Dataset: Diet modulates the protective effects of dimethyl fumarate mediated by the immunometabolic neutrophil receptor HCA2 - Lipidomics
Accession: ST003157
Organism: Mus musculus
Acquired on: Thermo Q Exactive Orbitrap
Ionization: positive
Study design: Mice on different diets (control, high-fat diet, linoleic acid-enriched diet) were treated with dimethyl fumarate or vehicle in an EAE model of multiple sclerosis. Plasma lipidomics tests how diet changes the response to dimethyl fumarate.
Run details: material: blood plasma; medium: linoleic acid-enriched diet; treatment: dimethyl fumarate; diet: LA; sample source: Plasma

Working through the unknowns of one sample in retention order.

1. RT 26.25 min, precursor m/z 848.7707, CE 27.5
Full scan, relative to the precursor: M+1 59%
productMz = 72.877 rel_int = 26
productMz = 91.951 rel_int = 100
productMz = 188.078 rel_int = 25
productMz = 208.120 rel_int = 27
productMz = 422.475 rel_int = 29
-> Tentative composition C53H102NO6+. This scan alone may not settle the call. Some main peaks are unassigned, so the spectrum may be mixed.

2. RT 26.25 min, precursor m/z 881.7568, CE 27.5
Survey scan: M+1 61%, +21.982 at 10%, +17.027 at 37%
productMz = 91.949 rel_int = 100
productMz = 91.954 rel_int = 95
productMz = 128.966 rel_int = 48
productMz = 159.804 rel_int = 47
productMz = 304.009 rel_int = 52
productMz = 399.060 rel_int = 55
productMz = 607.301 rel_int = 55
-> Tentative composition C55H102NaO6+. This ion alone may not settle the call. Some main peaks are unassigned, so the spectrum may be mixed.

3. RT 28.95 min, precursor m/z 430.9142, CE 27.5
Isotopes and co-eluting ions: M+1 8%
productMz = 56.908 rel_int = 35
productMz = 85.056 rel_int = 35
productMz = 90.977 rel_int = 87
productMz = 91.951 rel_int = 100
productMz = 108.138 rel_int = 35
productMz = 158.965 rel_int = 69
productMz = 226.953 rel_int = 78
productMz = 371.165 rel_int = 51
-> Likely inorganic or metal-containing ion. Estimated probability 0.80.
